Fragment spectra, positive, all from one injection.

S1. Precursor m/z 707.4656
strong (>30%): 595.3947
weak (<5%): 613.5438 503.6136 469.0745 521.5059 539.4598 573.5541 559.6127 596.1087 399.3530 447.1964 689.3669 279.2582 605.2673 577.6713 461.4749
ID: Best ion formula, uncertain: C38H69NaO8P+. Another ion of the same compound would help confirm this. RT 2508 s. Collision energy 35.

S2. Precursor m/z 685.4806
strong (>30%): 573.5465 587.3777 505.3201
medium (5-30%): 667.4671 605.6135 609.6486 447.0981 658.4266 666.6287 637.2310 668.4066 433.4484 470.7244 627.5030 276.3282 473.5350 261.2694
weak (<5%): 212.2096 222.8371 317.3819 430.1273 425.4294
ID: Best ion formula, uncertain: C38H70O8P+. This scan alone may not settle the call. Some main peaks are unassigned, so the spectrum may be mixed. RT 2510 s. Collision energy 35.

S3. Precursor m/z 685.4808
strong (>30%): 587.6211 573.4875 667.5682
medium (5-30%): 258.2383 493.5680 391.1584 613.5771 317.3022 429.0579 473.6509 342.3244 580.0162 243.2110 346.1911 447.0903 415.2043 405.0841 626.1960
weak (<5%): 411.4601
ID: Best ion formula, uncertain: C38H70O8P+. This scan alone may not settle the call. Some main peaks are unassigned, so the spectrum may be mixed. RT 2511 s. Collision energy 35.

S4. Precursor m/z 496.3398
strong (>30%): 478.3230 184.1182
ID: Best ion formula, uncertain: C24H51NO7P+. This scan alone may not settle the call. RT 2512 s. Collision energy 35.

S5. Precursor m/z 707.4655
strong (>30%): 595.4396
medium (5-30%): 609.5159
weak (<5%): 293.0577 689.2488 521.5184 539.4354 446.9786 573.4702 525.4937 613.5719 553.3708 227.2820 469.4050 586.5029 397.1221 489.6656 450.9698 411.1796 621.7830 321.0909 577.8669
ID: Best ion formula, uncertain: C38H69NaO8P+. Another ion of the same compound would help confirm this. Confidence 0.52. RT 2512 s. Collision energy 35.
Assigned peaks: 595.4396 C38H59O5+

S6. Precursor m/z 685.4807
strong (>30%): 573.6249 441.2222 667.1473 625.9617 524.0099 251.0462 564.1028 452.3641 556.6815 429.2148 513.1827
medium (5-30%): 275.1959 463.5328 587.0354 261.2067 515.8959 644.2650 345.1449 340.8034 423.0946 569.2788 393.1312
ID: Best ion formula, uncertain: C38H70O8P+. This scan alone may not settle the call. Some main peaks are unassigned, so the spectrum may be mixed. RT 2513 s. Collision energy 35.

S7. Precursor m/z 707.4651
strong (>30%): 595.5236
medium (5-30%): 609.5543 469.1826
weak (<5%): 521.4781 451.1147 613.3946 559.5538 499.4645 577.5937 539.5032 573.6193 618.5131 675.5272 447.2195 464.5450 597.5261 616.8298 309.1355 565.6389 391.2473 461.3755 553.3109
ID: Best ion formula, uncertain: C38H69NaO8P+. Another ion of the same compound would help confirm this. Some main peaks are unassigned, so the spectrum may be mixed. RT 2513 s. Collision energy 35.

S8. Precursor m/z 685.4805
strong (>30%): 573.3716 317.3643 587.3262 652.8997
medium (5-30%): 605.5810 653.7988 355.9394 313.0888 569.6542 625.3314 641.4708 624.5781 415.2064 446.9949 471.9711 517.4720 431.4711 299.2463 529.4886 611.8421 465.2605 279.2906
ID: Best ion formula, uncertain: C38H70O8P+. This scan alone may not settle the call. Some main peaks are unassigned, so the spectrum may be mixed. RT 2515 s. Collision energy 35.

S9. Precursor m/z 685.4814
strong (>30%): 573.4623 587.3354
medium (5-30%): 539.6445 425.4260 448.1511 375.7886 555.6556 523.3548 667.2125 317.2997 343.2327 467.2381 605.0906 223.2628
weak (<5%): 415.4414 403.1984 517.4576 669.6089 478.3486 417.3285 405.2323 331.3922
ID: Best ion formula, uncertain: C38H70O8P+. This scan alone may not settle the call. Some main peaks are unassigned, so the spectrum may be mixed. RT 2523 s. Collision energy 35.

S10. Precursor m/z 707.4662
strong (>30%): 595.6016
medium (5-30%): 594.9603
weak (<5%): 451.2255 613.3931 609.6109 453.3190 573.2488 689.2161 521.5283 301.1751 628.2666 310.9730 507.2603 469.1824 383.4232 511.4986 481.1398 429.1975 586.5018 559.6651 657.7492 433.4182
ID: Best ion formula, uncertain: C38H69NaO8P+. Another ion of the same compound would help confirm this. Some main peaks are unassigned, so the spectrum may be mixed. RT 2523 s. Collision energy 35.

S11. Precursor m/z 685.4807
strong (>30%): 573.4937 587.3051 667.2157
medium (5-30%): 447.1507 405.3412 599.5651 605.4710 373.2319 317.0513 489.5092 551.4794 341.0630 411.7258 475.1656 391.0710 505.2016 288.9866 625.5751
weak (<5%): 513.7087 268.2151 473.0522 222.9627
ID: Best ion formula, uncertain: C38H70O8P+. This scan alone may not settle the call. Some main peaks are unassigned, so the spectrum may be mixed. RT 2525 s. Collision energy 35.

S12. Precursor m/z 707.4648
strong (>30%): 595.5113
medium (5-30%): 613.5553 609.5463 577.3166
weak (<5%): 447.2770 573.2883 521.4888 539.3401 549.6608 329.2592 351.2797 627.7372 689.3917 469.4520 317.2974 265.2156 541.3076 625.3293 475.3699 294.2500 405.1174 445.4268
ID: Best ion formula, uncertain: C38H69NaO8P+. Another ion of the same compound would help confirm this. Some main peaks are unassigned, so the spectrum may be mixed. RT 2525 s. Collision energy 35.

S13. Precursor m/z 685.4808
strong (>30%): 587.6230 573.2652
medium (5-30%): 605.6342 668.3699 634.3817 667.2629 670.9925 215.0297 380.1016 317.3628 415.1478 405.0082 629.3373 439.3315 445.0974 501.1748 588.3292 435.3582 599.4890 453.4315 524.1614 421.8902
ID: Best ion formula, uncertain: C38H70O8P+. This scan alone may not settle the call. Some main peaks are unassigned, so the spectrum may be mixed. RT 2527 s. Collision energy 35.

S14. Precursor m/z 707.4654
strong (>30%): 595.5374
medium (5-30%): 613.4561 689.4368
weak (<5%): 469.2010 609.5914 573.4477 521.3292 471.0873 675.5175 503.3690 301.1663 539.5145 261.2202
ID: Best ion formula, uncertain: C38H69NaO8P+. Another ion of the same compound would help confirm this. Some main peaks are unassigned, so the spectrum may be mixed. RT 2527 s. Collision energy 35.

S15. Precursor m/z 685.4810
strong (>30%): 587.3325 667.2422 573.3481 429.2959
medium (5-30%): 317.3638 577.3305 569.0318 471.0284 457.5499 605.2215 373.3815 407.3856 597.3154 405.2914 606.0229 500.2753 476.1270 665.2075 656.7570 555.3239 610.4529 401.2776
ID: Best ion formula, uncertain: C38H70O8P+. This scan alone may not settle the call. Some main peaks are unassigned, so the spectrum may be mixed. RT 2529 s. Collision energy 35.

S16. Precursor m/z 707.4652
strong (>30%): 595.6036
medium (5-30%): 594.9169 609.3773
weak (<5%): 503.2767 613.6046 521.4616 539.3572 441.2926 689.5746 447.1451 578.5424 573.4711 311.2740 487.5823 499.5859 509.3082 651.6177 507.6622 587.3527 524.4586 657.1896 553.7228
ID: Best ion formula, uncertain: C38H69NaO8P+. Another ion of the same compound would help confirm this. Some main peaks are unassigned, so the spectrum may be mixed. RT 2529 s. Collision energy 35.

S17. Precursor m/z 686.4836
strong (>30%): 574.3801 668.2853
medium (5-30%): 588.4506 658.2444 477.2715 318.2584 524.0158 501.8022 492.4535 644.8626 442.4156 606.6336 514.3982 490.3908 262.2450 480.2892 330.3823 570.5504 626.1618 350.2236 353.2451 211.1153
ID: Best ion formula, uncertain: C38H70O8P+. What was isolated is the M+1 isotope of that ion. RT 2530 s. Collision energy 35.

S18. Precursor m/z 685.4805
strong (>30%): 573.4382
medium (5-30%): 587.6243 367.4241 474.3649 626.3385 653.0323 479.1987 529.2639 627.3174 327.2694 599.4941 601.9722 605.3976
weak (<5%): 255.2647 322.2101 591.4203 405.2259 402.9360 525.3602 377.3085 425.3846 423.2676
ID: Best ion formula, uncertain: C38H70O8P+. This scan alone may not settle the call. RT 2530 s. Collision energy 35.

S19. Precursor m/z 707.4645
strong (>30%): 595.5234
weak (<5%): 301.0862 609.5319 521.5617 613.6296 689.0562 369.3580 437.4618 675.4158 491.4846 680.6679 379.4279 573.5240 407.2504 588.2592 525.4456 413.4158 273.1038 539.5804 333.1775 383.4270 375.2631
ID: Best ion formula, uncertain: C38H69NaO8P+. Another ion of the same compound would help confirm this. Some main peaks are unassigned, so the spectrum may be mixed. RT 2531 s. Collision energy 35.

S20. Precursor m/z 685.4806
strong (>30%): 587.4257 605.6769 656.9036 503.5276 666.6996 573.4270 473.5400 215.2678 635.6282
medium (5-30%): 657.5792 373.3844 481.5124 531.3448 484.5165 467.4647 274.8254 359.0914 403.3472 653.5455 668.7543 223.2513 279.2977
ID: Best ion formula, uncertain: C38H70O8P+. This scan alone may not settle the call. Some main peaks are unassigned, so the spectrum may be mixed. RT 2532 s. Collision energy 35.

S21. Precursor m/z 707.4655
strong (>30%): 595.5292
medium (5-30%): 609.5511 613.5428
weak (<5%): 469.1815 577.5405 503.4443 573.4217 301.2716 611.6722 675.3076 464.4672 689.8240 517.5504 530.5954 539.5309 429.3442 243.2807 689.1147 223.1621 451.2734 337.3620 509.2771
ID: Best ion formula, uncertain: C38H69NaO8P+. Another ion of the same compound would help confirm this. Some main peaks are unassigned, so the spectrum may be mixed. RT 2533 s. Collision energy 35.

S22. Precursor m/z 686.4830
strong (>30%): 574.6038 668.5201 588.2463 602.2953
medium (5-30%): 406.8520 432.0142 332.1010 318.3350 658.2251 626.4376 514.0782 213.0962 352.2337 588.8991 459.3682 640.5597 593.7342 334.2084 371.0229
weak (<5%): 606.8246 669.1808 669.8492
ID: Best ion formula, uncertain: C38H70O8P+. What was isolated is the M+1 isotope of that ion. RT 2533 s. Collision energy 35.

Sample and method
Species named by the depositors: Brassica oleracea var. capitata
Instrument: LTQ-FT (Thermo Fisher Scientific)
Run details: organism: Brassica oleracea var. capitata; cultivar: Hatukoi; tissue: leaf
Study: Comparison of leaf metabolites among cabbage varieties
